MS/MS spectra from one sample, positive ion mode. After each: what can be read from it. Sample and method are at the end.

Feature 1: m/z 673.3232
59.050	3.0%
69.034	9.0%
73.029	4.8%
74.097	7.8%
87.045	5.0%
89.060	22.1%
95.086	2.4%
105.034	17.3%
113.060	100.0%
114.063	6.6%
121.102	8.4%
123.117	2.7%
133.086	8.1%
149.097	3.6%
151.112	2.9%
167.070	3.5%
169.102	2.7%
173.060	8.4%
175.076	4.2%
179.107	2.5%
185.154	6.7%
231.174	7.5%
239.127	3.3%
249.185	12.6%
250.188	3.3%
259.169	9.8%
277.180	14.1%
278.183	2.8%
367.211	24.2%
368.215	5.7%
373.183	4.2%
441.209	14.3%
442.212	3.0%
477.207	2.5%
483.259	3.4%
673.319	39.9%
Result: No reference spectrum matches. Formula: undetermined. Fragments with one fitting formula: 121.102 C9H13+, 113.060 C6H9O2+, 89.060 C4H9O2+, 87.045 C4H7O2+, 74.097 C4H12N+, 69.034 C4H5O+. Possible markers: 89.060 (polyethylene glycol unit). Elutes at 873 s.

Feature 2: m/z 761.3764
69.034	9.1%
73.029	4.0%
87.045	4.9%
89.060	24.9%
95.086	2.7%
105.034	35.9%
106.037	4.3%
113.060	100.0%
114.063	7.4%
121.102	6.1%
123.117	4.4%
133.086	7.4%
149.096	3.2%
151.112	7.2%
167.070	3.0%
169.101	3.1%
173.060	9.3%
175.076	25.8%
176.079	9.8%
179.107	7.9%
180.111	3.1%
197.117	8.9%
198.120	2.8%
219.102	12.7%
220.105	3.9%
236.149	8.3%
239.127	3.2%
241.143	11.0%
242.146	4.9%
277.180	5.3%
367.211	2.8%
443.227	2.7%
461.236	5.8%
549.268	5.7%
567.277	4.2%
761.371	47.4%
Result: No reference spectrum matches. Formula: undetermined. Fragments with one fitting formula: 121.102 C9H13+, 113.060 C6H9O2+, 89.060 C4H9O2+, 69.034 C4H5O+. Possible markers: 89.060 (polyethylene glycol unit). Elutes at 871 s.

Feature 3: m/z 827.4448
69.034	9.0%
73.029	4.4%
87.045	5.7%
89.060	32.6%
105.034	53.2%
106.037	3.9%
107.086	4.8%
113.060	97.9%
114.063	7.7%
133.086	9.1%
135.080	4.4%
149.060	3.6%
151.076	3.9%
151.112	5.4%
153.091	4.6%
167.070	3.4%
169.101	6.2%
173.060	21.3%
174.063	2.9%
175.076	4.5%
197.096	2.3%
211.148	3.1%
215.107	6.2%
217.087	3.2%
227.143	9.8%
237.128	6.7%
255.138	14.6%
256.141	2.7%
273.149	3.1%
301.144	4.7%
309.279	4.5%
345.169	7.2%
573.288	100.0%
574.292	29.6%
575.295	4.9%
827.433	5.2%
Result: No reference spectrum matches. Formula: undetermined. Fragments with one fitting formula: 169.101 C13H13+, 113.060 C6H9O2+, 89.060 C4H9O2+, 87.045 C4H7O2+, 69.034 C4H5O+. Possible markers: 89.060 (polyethylene glycol unit). Elutes at 868 s.

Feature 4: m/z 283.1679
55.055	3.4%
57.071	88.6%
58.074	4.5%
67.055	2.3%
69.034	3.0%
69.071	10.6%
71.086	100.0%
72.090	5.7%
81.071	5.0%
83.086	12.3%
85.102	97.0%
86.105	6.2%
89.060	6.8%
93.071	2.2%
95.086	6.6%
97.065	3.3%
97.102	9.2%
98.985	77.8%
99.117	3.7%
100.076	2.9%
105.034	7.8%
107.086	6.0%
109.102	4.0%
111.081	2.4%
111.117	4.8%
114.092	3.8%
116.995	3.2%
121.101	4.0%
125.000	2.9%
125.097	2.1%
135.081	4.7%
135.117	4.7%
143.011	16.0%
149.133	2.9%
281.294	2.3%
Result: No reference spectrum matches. Ranked ion formulas (unconfirmed): C12H28O5P+ (score 0.28, explains 91%). Fragments with one fitting formula: 107.086 C8H11+, 97.102 C7H13+, 95.086 C7H11+, 89.060 C4H9O2+, 85.102 C6H13+, 83.086 C6H11+, 71.086 C5H11+, 69.071 C5H9+, 57.071 C4H9+. Elutes at 875 s.

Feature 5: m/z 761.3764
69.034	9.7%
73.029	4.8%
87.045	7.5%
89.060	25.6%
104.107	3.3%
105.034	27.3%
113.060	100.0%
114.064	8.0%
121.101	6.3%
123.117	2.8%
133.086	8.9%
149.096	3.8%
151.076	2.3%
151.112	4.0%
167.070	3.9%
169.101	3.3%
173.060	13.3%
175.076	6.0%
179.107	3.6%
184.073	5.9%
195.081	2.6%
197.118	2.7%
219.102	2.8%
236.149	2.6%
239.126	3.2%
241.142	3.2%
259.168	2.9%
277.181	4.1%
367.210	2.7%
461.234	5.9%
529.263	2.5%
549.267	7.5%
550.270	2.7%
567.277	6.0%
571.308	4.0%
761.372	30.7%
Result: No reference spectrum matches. Formula: undetermined. Fragments with one fitting formula: 121.101 C9H13+, 113.060 C6H9O2+, 89.060 C4H9O2+, 87.045 C4H7O2+, 69.034 C4H5O+. Possible markers: 89.060 (polyethylene glycol unit). Elutes at 871 s.

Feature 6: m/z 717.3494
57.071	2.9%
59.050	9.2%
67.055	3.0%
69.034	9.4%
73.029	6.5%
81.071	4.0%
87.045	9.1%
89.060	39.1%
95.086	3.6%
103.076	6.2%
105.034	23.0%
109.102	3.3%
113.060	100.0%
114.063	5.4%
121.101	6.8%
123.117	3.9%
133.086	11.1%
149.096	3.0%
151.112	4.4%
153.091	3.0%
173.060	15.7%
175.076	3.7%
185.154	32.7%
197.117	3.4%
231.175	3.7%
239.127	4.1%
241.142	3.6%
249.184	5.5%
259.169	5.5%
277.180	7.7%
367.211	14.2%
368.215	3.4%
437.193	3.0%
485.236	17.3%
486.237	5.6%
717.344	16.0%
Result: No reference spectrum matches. Formula: undetermined. Fragments with one fitting formula: 121.101 C9H13+, 113.060 C6H9O2+, 103.076 C5H11O2+, 89.060 C4H9O2+, 87.045 C4H7O2+, 73.029 C3H5O2+, 69.034 C4H5O+, 59.050 C3H7O+. Possible markers: 89.060 (polyethylene glycol unit). Elutes at 869 s.

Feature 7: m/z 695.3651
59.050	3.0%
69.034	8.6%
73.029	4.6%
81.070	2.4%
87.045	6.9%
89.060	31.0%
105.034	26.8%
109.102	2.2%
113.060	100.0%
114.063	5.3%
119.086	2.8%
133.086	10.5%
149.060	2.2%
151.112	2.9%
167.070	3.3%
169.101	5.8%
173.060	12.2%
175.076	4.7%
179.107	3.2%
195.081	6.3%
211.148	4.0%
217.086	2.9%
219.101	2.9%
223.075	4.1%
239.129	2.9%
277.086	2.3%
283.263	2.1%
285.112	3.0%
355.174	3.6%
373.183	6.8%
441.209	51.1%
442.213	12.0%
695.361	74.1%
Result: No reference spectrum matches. Formula: undetermined. Fragments with one fitting formula: 113.060 C6H9O2+, 89.060 C4H9O2+, 87.045 C4H7O2+, 69.034 C4H5O+. Possible markers: 89.060 (polyethylene glycol unit). Elutes at 871 s.

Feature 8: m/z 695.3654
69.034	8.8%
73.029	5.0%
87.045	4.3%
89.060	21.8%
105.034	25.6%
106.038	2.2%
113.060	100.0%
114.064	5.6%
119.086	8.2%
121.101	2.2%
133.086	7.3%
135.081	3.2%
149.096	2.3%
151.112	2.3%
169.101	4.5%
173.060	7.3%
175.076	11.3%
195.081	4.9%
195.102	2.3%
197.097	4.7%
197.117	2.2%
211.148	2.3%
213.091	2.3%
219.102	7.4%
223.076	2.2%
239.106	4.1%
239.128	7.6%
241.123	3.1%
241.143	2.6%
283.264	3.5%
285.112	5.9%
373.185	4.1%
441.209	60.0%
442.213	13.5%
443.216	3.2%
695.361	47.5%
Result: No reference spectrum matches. Formula: undetermined. Fragments with one fitting formula: 119.086 C9H11+, 113.060 C6H9O2+, 89.060 C4H9O2+, 73.029 C3H5O2+, 69.034 C4H5O+. Possible markers: 89.060 (polyethylene glycol unit). Elutes at 873 s.

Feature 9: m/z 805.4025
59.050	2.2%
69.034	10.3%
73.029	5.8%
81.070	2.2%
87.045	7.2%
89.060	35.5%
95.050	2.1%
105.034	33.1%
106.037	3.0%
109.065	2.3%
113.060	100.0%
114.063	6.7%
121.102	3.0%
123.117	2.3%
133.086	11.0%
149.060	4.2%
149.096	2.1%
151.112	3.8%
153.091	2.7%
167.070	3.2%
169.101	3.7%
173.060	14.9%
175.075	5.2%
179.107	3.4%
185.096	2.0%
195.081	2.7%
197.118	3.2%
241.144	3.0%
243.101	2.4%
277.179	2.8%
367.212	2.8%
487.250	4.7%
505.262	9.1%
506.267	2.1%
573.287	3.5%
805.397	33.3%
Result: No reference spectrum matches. Formula: undetermined. Fragments with one fitting formula: 113.060 C6H9O2+, 89.060 C4H9O2+, 87.045 C4H7O2+, 73.029 C3H5O2+, 69.034 C4H5O+. Possible markers: 89.060 (polyethylene glycol unit). Elutes at 875 s.

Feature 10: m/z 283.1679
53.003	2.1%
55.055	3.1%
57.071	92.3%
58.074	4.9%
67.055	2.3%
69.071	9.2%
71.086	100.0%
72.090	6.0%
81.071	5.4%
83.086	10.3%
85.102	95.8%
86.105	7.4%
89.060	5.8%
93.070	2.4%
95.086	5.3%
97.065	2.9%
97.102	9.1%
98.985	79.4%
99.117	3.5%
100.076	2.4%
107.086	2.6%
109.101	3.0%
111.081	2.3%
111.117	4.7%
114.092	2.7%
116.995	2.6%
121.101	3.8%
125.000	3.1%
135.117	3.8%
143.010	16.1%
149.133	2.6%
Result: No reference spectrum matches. Ranked ion formulas (unconfirmed): C12H28O5P+ (score 0.31, explains 90%). Fragments with one fitting formula: 97.102 C7H13+, 95.086 C7H11+, 89.060 C4H9O2+, 85.102 C6H13+, 83.086 C6H11+, 81.071 C6H9+, 71.086 C5H11+, 69.071 C5H9+, 57.071 C4H9+. Elutes at 872 s.

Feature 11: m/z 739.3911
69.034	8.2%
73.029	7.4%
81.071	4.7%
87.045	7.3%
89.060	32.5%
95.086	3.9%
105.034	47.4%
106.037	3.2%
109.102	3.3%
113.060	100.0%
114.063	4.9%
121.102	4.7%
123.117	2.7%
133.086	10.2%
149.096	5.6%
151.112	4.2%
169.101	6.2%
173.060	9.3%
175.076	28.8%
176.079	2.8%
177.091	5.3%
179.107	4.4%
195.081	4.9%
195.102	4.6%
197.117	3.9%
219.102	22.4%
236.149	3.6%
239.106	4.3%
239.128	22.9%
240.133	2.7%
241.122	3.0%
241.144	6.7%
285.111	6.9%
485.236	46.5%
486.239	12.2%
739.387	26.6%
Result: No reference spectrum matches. Formula: undetermined. Fragments with one fitting formula: 169.101 C13H13+, 113.060 C6H9O2+, 89.060 C4H9O2+, 87.045 C4H7O2+, 73.029 C3H5O2+, 69.034 C4H5O+. Possible markers: 89.060 (polyethylene glycol unit). Elutes at 869 s.

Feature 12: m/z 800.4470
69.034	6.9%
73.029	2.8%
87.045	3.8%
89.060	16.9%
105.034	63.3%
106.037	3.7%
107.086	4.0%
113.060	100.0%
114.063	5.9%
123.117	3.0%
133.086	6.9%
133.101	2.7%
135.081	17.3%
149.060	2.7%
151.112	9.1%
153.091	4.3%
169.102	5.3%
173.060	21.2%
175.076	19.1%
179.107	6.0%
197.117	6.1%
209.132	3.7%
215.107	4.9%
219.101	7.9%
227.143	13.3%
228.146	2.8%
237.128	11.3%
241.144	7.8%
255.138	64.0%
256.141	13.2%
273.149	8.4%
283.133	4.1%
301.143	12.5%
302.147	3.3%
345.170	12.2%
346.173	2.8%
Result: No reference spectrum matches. Formula: undetermined. Fragments with one fitting formula: 169.102 C13H13+, 113.060 C6H9O2+, 89.060 C4H9O2+, 69.034 C4H5O+. Possible markers: 89.060 (polyethylene glycol unit). Elutes at 869 s.

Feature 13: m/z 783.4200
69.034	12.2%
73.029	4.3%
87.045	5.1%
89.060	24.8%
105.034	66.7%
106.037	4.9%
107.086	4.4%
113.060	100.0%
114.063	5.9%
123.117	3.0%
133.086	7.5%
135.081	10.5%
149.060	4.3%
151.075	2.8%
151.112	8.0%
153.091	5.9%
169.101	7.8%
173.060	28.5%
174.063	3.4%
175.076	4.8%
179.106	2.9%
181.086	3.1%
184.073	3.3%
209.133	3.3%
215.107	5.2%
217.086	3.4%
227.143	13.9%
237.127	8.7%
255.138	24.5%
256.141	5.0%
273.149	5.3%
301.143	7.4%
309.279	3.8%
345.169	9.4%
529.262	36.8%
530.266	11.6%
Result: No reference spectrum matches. Formula: undetermined. Fragments with one fitting formula: 169.101 C13H13+, 113.060 C6H9O2+, 89.060 C4H9O2+, 87.045 C4H7O2+, 69.034 C4H5O+. Possible markers: 89.060 (polyethylene glycol unit). Elutes at 871 s.

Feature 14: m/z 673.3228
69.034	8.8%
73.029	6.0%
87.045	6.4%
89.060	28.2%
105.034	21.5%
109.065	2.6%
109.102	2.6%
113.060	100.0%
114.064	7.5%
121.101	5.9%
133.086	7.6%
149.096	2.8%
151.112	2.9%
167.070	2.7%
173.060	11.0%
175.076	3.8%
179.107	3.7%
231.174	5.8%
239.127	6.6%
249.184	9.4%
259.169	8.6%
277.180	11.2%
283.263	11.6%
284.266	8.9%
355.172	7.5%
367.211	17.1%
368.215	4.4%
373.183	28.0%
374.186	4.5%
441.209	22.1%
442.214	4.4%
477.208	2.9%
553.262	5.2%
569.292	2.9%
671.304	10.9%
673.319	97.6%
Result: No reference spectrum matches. Ranked ion formulas (unconfirmed): C34H50NaO12+ (score 0.08, explains 92%). Fragments with one fitting formula: 121.101 C9H13+, 113.060 C6H9O2+, 89.060 C4H9O2+, 87.045 C4H7O2+, 73.029 C3H5O2+, 69.034 C4H5O+. Possible markers: 89.060 (polyethylene glycol unit). Elutes at 869 s.

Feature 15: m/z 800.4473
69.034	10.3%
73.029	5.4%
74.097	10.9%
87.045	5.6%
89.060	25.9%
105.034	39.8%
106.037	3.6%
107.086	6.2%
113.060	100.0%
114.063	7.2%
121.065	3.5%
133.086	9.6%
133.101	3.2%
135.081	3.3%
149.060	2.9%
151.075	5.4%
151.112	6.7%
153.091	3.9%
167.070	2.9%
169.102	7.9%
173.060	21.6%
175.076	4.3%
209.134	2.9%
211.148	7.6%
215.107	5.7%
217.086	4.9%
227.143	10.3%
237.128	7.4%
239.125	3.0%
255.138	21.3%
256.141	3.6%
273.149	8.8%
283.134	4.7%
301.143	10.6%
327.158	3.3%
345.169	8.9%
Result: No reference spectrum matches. Formula: undetermined. Fragments with one fitting formula: 169.102 C13H13+, 113.060 C6H9O2+, 107.086 C8H11+, 89.060 C4H9O2+, 87.045 C4H7O2+, 74.097 C4H12N+, 73.029 C3H5O2+, 69.034 C4H5O+. Possible markers: 89.060 (polyethylene glycol unit). Elutes at 875 s.

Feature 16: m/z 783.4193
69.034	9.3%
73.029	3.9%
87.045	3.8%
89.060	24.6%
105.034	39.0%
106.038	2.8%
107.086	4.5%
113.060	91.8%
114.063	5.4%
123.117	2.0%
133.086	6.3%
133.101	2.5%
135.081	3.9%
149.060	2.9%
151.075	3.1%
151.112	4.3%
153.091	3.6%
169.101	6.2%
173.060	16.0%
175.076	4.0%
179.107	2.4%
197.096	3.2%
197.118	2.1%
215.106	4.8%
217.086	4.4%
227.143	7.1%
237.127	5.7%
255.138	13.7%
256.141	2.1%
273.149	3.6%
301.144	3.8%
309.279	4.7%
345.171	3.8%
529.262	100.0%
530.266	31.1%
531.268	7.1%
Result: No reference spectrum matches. Formula: undetermined. Fragments with one fitting formula: 169.101 C13H13+, 113.060 C6H9O2+, 89.060 C4H9O2+, 69.034 C4H5O+. Possible markers: 89.060 (polyethylene glycol unit). Elutes at 874 s.

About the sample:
Species: Theonella swinhoei
MS platform: Q Exactive
Strain: yellow chemotype
Title: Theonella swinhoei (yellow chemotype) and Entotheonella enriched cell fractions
